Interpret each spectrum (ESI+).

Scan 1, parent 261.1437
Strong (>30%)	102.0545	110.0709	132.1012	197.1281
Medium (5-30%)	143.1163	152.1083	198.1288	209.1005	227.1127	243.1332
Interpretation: Likely formula C11H20N2O5 ([M+H]+, ion C11H21N2O5+). Likely class: Carboxylic acids and derivatives. Estimated probability 0.75. Observed at 42 s.
Annotated peaks: 102.0545 = C4H8NO2+; 132.1012 = C6H14NO2+; 197.1281 = C10H17N2O2+; 243.1332 = C11H19N2O4+

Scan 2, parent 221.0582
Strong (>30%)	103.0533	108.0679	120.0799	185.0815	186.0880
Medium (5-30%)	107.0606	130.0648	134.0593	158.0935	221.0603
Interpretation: Likely formula C10H9ClN4 ([M+H]+, ion C10H10ClN4+). Estimated probability 0.71. Observed at 44 s.
Annotated peaks: 103.0533 = C8H7+; 107.0606 = C6H7N2+; 108.0679 = C6H8N2+•; 120.0799 = C8H10N+; 130.0648 = C9H8N+; 134.0593 = C6H6N4+•; 185.0815 = C10H9N4+; 221.0603 = precursor
Possible structures for C10H9ClN4 [M+H]+ (probability): 0.11 4-N-(6-chloropyridazin-3-yl)benzene-1,4-diamine, Nc1ccc(Nc2ccc(Cl)nn2)cc1; 0.05 Nc1ccc(Nc2nccc(Cl)n2)cc1 (in silico); 0.84 something else

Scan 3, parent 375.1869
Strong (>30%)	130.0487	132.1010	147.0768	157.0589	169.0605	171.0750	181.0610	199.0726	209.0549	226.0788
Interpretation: Likely formula C15H26N4O7 ([M+H]+, ion C15H27N4O7+). This scan alone may not settle the call. Estimated probability 0.88. Observed at 52 s.
Annotated peaks: 130.0487 = C5H8NO3+; 132.1010 = C6H14NO2+; 147.0768 = C5H11N2O3+; 169.0605 = C7H9N2O3+; 171.0750 = C7H11N2O3+; 181.0610 = C8H9N2O3+; 199.0726 = C11H9N3O+•
Possible structures for C15H26N4O7 [M+H]+ (probability): 0.11 Asn-Glu-Leu, CC(C)CC(NC(=O)C(CCC(=O)O)NC(=O)C(N)CC(N)=O)C(=O)O; 0.07 Asn-Glu-Ile, CCC(C)C(NC(=O)C(CCC(=O)O)NC(=O)C(N)CC(N)=O)C(=O)O; 0.82 something else

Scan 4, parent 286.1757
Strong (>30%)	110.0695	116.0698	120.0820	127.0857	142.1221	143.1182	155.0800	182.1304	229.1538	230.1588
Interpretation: Ion formula probably C13H24N3O4+. Estimated probability 0.54. Observed at 55 s.
Annotated peaks: 116.0698 = C5H10NO2+; 127.0857 = C6H11N2O+; 142.1221 = C8H16NO+; 143.1182 = C7H15N2O+; 229.1538 = C11H21N2O3+
Possible structures for C13H23N3O4 [M+H]+ (probability): 0.15 Gly-Pro-Leu, CC(C)CC(NC(=O)C1CCCN1C(=O)CN)C(=O)O; 0.07 CC(C)CC(N)C(=O)NCC(=O)N1CCCC1C(=O)O; 0.05 Gly-Pro-Ile, CCC(C)C(NC(=O)C1CCCN1C(=O)CN)C(=O)O; 0.73 something else

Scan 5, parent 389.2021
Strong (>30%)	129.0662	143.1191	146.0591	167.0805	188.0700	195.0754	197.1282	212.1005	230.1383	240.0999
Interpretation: Likely formula C16H28N4O7 ([M+H]+, ion C16H29N4O7+). This scan alone may not settle the call. Estimated probability 0.78. Observed at 63 s.
Annotated peaks: 129.0662 = C5H9N2O2+; 146.0591 = C9H8NO+; 167.0805 = C8H11N2O2+; 188.0700 = C11H10NO2+; 195.0754 = C9H11N2O3+; 197.1282 = C10H17N2O2+; 230.1383 = C11H20NO4+

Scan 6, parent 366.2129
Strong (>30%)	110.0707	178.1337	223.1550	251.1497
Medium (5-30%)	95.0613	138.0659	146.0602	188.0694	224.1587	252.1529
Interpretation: [M+H]+ of C17H27N5O4; a weak lead is CC(C)CC(NC(=O)C(N)Cc1cnc[nH]1)C(=O)N1CCCC1C(=O)O or something close to it. Likely class: Carboxylic acids and derivatives. Estimated probability 0.52. Observed at 70 s.
Annotated peaks: 95.0613 = C5H7N2+; 110.0707 = C5H8N3+; 138.0659 = C6H8N3O+; 146.0602 = C9H8NO+; 178.1337 = C10H16N3+; 188.0694 = C11H10NO2+; 223.1550 = C11H19N4O+; 251.1497 = C12H19N4O2+
Possible structures for C17H27N5O4 [M+H]+ (probability): 0.25 CC(C)CC(NC(=O)C(N)Cc1cnc[nH]1)C(=O)N1CCCC1C(=O)O; 0.16 CCC(C)C(NC(=O)C(N)Cc1cnc[nH]1)C(=O)N1CCCC1C(=O)O; 0.59 something else

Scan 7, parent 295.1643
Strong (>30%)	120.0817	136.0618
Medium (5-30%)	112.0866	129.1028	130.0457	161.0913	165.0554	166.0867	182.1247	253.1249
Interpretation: Likely formula C15H22N2O4 ([M+H]+, ion C15H23N2O4+). This scan alone may not settle the call. Estimated probability 0.71. Observed at 74 s.
Annotated peaks: 129.1028 = C6H13N2O+; 136.0618 = C7H8N2O+•; 161.0913 = C6H13N2O3+; 166.0867 = C9H12NO2+

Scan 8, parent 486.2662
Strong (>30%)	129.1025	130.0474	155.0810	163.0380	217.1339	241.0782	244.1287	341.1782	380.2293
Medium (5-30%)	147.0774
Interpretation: Small ions: 129.1025 C6H13N2O+. Observed at 76 s.

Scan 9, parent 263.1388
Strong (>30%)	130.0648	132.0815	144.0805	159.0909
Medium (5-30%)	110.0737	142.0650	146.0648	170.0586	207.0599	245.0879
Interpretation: Ion formula probably C14H19N2O3+. Observed at 77 s.

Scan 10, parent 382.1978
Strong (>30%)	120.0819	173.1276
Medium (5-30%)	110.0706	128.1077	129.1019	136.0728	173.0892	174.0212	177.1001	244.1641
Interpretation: Small ions: 128.1077 C7H14NO+, 110.0706 C5H8N3+. Observed at 78 s.

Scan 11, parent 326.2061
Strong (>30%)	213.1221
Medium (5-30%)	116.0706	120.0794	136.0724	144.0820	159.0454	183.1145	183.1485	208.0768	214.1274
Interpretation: Ion formula probably C16H28N3O4+. Estimated probability 0.59. Observed at 79 s.
Annotated peaks: 116.0706 = C5H10NO2+; 120.0794 = C8H10N+; 183.1485 = C10H19N2O+; 213.1221 = C10H17N2O3+
Possible structures for C16H27N3O4 [M+H]+ (probability): 0.23 Ile-Pro-Pro, CCC(C)C(N)C(=O)N1CCCC1C(=O)N1CCCC1C(=O)O; 0.05 Leu-Pro-Pro, CC(C)CC(N)C(=O)N1CCCC1C(=O)N1CCCC1C(=O)O; 0.72 something else

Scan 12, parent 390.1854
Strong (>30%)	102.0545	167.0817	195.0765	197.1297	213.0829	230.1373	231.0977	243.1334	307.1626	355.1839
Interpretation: Small ions: 102.0545 C4H8NO2+. Observed at 81 s.

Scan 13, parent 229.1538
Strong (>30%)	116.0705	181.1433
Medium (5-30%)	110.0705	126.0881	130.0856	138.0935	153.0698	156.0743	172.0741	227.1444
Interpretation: Ion formula probably C11H21N2O3+. This scan alone may not settle the call. Some main peaks are unassigned, so the spectrum may be mixed. Observed at 86 s.

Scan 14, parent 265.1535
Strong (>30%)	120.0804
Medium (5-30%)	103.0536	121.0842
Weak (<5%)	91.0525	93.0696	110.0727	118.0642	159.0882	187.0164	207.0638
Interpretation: [M+H]+ of C14H20N2O3; a weak lead is Phenylalanylvaline, CC(C)C(NC(=O)C(N)Cc1ccccc1)C(=O)O or something close to it. Likely class: Carboxylic acids and derivatives. Estimated probability 0.63. Observed at 89 s.
Annotated peaks: 103.0536 = C8H7+; 120.0804 = C8H10N+
Possible structures for C14H20N2O3 [M+H]+ (probability): 0.63 Phenylalanylvaline, CC(C)C(NC(=O)C(N)Cc1ccccc1)C(=O)O; 0.37 something else

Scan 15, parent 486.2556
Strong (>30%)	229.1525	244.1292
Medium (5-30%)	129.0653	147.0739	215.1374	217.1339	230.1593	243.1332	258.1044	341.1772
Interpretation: Likely formula C21H35N5O8 ([M+H]+, ion C21H36N5O8+). This scan alone may not settle the call. Estimated probability 0.92. Observed at 92 s.
Annotated peaks: 129.0653 = C5H9N2O2+; 217.1339 = C13H17N2O+; 230.1593 = C9H20N5O2+; 243.1332 = C11H19N2O4+; 244.1292 = C10H18N3O4+; 258.1044 = C5H16N5O7+

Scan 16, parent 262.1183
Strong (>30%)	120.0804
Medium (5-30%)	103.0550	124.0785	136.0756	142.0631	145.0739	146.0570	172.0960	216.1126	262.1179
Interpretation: Likely formula C13H15N3O3 ([M+H]+, ion C13H16N3O3+). Estimated probability 0.80. Observed at 95 s.
Annotated peaks: 103.0550 = C8H7+; 120.0804 = C8H10N+; 136.0756 = C8H10NO+; 216.1126 = C12H14N3O+; 262.1179 = precursor

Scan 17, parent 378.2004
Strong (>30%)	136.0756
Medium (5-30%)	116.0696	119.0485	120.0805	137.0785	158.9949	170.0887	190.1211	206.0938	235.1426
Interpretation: [M+H]+ of C19H27N3O5; a weak lead is Tyr-Val-Pro, CC(C)C(NC(=O)C(N)Cc1ccc(O)cc1)C(=O)N1CCCC1C(=O)O or something close to it. Likely class: Carboxylic acids and derivatives. Estimated probability 0.50. Observed at 108 s.
Annotated peaks: 116.0696 = C5H10NO2+; 119.0485 = C8H7O+; 120.0805 = C8H10N+; 136.0756 = C8H10NO+; 190.1211 = C12H16NO+; 235.1426 = C13H19N2O2+
Possible structures for C19H27N3O5 [M+H]+ (probability): 0.30 Val-Tyr-Pro, CC(C)C(N)C(=O)NC(Cc1ccc(O)cc1)C(=O)N1CCCC1C(=O)O; 0.19 Tyr-Val-Pro, CC(C)C(NC(=O)C(N)Cc1ccc(O)cc1)C(=O)N1CCCC1C(=O)O; 0.51 something else

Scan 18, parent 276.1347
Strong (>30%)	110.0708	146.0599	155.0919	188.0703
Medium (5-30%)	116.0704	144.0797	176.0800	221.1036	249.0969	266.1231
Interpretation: Ion formula probably C14H18N3O3+. Estimated probability 0.53. Observed at 113 s.
Annotated peaks: 110.0708 = C5H8N3+; 116.0704 = C5H10NO2+; 144.0797 = C10H10N+; 146.0599 = C9H8NO+; 188.0703 = C11H10NO2+; 221.1036 = C12H15NO3+•
Possible structures for C14H17N3O3 [M+H]+ (probability): 0.31 Alanyl-tryptophan, CC(N)C(=O)NC(Cc1c[nH]c2ccccc12)C(=O)O; 0.69 something else

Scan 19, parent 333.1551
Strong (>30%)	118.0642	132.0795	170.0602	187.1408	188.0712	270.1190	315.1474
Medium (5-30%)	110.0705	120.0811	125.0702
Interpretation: Small ions: 120.0811 C8H10N+, 118.0642 C8H8N+, 110.0705 C5H8N3+. Observed at 126 s.

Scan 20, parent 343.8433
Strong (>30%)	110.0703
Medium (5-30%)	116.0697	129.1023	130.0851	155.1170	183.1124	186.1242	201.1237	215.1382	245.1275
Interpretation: Small ions: 129.1023 C6H13N2O+, 116.0697 C5H10NO2+, 110.0703 C5H8N3+. Observed at 128 s.

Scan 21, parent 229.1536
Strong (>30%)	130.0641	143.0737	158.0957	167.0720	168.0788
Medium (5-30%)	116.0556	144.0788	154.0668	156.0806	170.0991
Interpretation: No annotation. Observed at 129 s.

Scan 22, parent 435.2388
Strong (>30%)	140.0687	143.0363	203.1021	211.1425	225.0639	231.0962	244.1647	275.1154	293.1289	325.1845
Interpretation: No annotation. Observed at 130 s.

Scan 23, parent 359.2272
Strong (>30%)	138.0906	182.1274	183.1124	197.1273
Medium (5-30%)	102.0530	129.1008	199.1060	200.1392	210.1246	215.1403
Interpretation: Tentative formulas, best first: C16H31N4O5+ (85% of fragment height). Observed at 135 s.

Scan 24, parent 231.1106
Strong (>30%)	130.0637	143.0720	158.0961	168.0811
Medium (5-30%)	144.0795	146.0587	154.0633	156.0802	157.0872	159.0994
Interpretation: Likely Tetrahydroharman-3-carboxylic acid, CC1NC(C(=O)O)Cc2c1[nH]c1ccccc21 (C13H14N2O2, [M+H]+). Likely class: Harmala alkaloids. Estimated probability 0.71. Observed at 137 s.
Annotated peaks: 130.0637 = C9H8N+ indolylmethyl (quinolinium); 143.0720 = C10H9N+•; 144.0795 = C10H10N+; 146.0587 = C9H8NO+; 156.0802 = C11H10N+; 157.0872 = C11H11N+•; 158.0961 = C11H12N+; 168.0811 = C12H10N+
Possible structures for C13H14N2O2 [M+H]+ (probability): 0.71 Tetrahydroharman-3-carboxylic acid, CC1NC(C(=O)O)Cc2c1[nH]c1ccccc21; 0.04 CC1c2c([nH]c3ccccc23)CNC1C(=O)O; 0.25 something else

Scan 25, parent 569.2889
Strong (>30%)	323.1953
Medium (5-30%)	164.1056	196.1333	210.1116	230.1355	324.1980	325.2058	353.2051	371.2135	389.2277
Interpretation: Losses from the precursor: C6H12O6 to 389.2277. Observed at 138 s.

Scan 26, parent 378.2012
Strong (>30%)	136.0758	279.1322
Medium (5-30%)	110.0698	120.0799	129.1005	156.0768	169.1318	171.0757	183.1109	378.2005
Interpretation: Small ions: 171.0757 C7H11N2O3+, 136.0758 C8H10NO+, 120.0799 C8H10N+. Observed at 141 s.

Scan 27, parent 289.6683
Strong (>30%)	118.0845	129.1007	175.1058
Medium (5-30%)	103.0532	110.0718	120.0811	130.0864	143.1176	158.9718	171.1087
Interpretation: No confident match or formula. Observed at 151 s.

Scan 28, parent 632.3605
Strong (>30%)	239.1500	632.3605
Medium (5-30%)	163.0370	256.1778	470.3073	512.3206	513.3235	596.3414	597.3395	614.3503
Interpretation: Losses from the precursor: H2O to 614.3503, 2 H2O to 596.3414, C6H10O5 to 470.3073. Observed at 151 s.

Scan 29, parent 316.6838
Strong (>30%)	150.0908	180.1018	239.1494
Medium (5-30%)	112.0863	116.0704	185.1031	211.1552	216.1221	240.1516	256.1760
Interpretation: Small ions: 116.0704 C5H10NO2+, 112.0863 C5H10N3+. Observed at 154 s.

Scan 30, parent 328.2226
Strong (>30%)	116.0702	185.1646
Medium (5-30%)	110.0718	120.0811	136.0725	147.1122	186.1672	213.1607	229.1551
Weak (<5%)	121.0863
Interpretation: [M+H]+ of C16H29N3O4; a weak lead is Ile-Val-Pro, CCC(C)C(N)C(=O)NC(C(=O)N1CCCC1C(=O)O)C(C)C or something close to it. Likely class: Carboxylic acids and derivatives. Estimated probability 0.52. Observed at 156 s.
Annotated peaks: 110.0718 = C5H8N3+; 116.0702 = C5H10NO2+; 120.0811 = C8H10N+; 147.1122 = C6H15N2O2+; 185.1646 = C10H21N2O+; 213.1607 = C11H21N2O2+; 229.1551 = C11H21N2O3+
Possible structures for C16H29N3O4 [M+H]+ (probability): 0.11 Val-Leu-Pro, CC(C)CC(NC(=O)C(N)C(C)C)C(=O)N1CCCC1C(=O)O; 0.10 Val-Ile-Pro, CCC(C)C(NC(=O)C(N)C(C)C)C(=O)N1CCCC1C(=O)O; 0.05 Ile-Val-Pro, CCC(C)C(N)C(=O)NC(C(=O)N1CCCC1C(=O)O)C(C)C; 0.74 something else

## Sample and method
The study covers: Homo sapiens, Rattus norvegicus
MS platform: maXis
Preparation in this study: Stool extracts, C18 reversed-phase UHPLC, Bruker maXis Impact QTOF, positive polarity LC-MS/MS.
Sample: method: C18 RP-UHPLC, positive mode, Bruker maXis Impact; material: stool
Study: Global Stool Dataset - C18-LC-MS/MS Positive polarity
Tags: Stool
